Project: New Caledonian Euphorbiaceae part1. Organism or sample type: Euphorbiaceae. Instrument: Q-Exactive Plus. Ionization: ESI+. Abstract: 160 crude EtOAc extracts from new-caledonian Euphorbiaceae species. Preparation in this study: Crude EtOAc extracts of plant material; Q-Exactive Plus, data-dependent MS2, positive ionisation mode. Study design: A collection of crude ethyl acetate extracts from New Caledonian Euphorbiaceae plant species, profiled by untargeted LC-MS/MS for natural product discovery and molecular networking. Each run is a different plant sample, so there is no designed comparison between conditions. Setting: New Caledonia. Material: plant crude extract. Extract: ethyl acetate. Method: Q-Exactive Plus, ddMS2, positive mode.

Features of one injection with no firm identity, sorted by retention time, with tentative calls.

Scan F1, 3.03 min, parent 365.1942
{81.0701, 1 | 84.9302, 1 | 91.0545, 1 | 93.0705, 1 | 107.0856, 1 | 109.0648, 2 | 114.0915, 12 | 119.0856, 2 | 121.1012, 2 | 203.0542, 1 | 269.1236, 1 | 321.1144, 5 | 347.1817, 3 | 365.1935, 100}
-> Small ions: 119.0856 C9H11+, 107.0856 C8H11+, 93.0705 C7H9+, 91.0545 C7H7+, 81.0701 C6H9+.

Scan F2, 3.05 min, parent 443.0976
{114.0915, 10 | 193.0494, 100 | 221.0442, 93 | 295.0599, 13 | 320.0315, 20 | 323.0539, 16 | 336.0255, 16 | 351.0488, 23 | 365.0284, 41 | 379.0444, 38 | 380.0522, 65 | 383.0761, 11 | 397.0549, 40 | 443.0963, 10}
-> Unknown.

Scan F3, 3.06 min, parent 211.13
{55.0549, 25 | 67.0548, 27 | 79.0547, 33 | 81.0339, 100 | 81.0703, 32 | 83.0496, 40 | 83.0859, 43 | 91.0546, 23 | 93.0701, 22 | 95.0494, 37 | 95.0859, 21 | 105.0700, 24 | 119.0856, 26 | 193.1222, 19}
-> Small ions: 83.0859 C6H11+, 55.0549 C4H7+.

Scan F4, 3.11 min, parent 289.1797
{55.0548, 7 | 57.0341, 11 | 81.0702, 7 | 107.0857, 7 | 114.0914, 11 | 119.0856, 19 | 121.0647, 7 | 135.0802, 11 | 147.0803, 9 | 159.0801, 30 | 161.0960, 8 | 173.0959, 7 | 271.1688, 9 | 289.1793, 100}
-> Small ions: 119.0856 C9H11+, 107.0857 C8H11+, 81.0702 C6H9+, 57.0341 C3H5O+, 55.0548 C4H7+.

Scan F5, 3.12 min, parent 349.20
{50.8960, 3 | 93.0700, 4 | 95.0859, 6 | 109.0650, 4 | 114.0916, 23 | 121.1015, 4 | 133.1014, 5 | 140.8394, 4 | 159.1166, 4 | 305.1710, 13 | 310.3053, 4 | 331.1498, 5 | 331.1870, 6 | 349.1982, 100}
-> Small ions: 95.0859 C7H11+, 93.0700 C7H9+.

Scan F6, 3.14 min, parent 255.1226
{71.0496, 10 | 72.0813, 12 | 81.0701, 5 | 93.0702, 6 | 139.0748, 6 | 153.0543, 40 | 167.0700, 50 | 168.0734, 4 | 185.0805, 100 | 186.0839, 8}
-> Small ions: 93.0702 C7H9+, 72.0813 C4H10N+, 71.0496 C4H7O+.

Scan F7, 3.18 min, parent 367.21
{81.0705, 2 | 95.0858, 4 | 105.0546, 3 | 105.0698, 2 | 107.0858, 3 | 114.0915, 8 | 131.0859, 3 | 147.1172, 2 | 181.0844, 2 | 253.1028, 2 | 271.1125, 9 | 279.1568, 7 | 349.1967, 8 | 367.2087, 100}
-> Small ions: 131.0859 C10H11+, 107.0858 C8H11+, 105.0698 C8H9+, 105.0546 C4H9O3+, 95.0858 C7H11+.

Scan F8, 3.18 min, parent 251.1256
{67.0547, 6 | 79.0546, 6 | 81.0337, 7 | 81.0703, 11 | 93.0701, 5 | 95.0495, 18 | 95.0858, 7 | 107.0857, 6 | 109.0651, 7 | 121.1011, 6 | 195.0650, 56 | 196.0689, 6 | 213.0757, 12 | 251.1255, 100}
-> Small ions: 95.0858 C7H11+, 95.0495 C6H7O+, 81.0703 C6H9+, 79.0546 C6H7+, 67.0547 C5H7+.

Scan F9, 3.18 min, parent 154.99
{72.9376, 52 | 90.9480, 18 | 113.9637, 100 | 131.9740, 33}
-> Reads as inorganic or metal-containing ion.

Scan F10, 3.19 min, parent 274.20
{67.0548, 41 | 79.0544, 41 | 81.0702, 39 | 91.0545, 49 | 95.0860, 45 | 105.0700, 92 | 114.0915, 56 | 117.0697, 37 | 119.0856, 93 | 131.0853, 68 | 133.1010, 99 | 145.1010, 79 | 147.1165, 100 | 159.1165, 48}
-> Small ions: 95.0860 C7H11+, 81.0702 C6H9+, 67.0548 C5H7+.

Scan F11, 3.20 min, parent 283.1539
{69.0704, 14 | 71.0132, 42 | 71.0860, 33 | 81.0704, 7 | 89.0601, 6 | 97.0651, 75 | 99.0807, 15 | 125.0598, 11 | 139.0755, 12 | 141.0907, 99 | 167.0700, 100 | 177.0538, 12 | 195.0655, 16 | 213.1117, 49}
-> Small ions: 99.0807 C6H11O+, 97.0651 C6H9O+, 71.0860 C5H11+, 71.0132 C3H3O2+, 69.0704 C5H9+.

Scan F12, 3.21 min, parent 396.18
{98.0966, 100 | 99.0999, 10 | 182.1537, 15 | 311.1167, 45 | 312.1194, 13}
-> Tentatively CC(C)CC(=O)N1CCCC(COc2cccc3c2C(N)=NS(=O)(=O)N3)C1 (C18H26N4O4S, [M+H]+). What was isolated is the M+1 isotope of that ion.

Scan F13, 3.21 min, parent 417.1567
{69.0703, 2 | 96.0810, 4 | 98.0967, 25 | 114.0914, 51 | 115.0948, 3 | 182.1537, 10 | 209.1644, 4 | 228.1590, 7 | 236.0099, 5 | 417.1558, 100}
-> Small ions: 98.0967 C6H12N+, 96.0810 C6H10N+.

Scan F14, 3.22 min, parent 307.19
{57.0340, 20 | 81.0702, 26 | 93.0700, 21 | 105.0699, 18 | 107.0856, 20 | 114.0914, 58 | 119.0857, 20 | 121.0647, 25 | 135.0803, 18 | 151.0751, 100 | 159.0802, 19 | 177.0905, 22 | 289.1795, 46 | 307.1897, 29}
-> Small ions: 119.0857 C9H11+, 107.0856 C8H11+, 93.0700 C7H9+, 81.0702 C6H9+, 57.0340 C3H5O+.

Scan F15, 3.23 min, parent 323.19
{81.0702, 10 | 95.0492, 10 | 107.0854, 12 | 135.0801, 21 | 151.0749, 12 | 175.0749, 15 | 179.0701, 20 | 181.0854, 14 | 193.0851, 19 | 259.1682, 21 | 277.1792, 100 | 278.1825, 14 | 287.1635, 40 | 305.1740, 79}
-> Small ions: 107.0854 C8H11+, 81.0702 C6H9+.

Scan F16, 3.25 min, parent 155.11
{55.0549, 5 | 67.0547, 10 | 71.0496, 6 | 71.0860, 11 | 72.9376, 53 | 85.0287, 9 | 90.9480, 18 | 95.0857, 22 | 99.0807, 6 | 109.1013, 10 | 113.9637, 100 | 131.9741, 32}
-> Not annotated.

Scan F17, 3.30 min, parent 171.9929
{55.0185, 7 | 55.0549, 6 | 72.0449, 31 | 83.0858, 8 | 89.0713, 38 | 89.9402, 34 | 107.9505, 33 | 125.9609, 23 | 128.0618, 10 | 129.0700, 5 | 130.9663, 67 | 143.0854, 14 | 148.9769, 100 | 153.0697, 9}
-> Reads as inorganic or metal-containing ion.

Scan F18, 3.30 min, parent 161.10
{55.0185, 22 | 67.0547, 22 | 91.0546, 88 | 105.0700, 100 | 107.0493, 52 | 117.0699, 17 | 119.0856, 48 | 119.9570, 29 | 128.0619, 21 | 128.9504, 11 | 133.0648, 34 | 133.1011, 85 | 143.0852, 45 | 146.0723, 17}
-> Unknown.

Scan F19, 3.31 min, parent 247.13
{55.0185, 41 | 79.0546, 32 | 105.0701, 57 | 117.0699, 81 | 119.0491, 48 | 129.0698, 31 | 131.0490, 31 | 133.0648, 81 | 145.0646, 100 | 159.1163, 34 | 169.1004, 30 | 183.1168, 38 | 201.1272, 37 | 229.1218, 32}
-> Small ions: 105.0701 C8H9+, 79.0546 C6H7+, 55.0185 C3H3O+.

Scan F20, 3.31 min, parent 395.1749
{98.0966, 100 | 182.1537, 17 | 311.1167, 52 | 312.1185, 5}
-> Small ions: 98.0966 C6H12N+.

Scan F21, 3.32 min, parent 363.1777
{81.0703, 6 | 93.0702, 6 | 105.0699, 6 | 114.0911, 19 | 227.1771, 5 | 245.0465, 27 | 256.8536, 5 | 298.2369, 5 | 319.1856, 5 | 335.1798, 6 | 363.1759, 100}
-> Small ions: 105.0699 C8H9+, 93.0702 C7H9+, 81.0703 C6H9+.

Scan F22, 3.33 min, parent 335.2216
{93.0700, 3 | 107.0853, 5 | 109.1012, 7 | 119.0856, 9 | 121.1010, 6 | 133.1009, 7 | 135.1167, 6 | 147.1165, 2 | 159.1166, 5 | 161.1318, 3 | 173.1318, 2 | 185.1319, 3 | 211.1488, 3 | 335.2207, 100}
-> Small ions: 119.0856 C9H11+, 109.1012 C8H13+, 107.0853 C8H11+, 93.0700 C7H9+.

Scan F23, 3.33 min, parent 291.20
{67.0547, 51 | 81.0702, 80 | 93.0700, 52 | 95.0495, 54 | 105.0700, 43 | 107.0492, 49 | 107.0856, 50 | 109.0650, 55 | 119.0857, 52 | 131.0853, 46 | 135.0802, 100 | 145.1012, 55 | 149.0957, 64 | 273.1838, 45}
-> Small ions: 81.0702 C6H9+, 67.0547 C5H7+.

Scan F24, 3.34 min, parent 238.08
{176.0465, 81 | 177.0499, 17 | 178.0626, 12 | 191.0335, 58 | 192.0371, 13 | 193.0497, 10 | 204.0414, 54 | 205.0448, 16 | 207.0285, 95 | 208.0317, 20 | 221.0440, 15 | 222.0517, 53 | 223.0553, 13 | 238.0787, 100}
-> Tentative composition C12H13O5+. What was isolated is the M+1 isotope of that ion.

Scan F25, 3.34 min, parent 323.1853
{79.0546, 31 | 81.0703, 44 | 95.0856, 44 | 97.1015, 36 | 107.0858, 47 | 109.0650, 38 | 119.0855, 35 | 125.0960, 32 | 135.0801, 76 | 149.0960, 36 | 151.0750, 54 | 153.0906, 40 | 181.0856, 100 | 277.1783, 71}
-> Small ions: 119.0855 C9H11+, 107.0858 C8H11+, 97.1015 C7H13+, 95.0856 C7H11+, 81.0703 C6H9+.

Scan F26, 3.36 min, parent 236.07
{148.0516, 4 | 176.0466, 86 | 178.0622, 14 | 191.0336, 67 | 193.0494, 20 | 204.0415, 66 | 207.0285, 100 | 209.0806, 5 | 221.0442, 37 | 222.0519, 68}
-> Likely calcium adduct ion: CaC9H17O3Na+.

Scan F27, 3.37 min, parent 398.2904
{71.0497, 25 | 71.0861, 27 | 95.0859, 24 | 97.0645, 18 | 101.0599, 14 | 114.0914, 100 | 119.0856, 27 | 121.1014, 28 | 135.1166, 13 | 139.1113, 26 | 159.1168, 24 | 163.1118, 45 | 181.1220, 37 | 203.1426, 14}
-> Small ions: 119.0856 C9H11+, 95.0859 C7H11+, 71.0861 C5H11+, 71.0497 C4H7O+.

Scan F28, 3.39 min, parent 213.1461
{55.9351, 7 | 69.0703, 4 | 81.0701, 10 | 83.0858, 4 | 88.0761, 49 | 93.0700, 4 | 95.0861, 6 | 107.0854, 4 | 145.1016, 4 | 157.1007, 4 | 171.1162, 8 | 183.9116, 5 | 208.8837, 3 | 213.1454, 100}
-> No confident match or formula.

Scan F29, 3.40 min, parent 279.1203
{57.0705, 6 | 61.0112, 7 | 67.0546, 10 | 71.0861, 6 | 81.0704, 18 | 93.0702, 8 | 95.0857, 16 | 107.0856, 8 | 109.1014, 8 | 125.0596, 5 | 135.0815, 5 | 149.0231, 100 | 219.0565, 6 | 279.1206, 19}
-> Small ions: 109.1014 C8H13+, 107.0856 C8H11+, 95.0857 C7H11+, 81.0704 C6H9+, 67.0546 C5H7+.
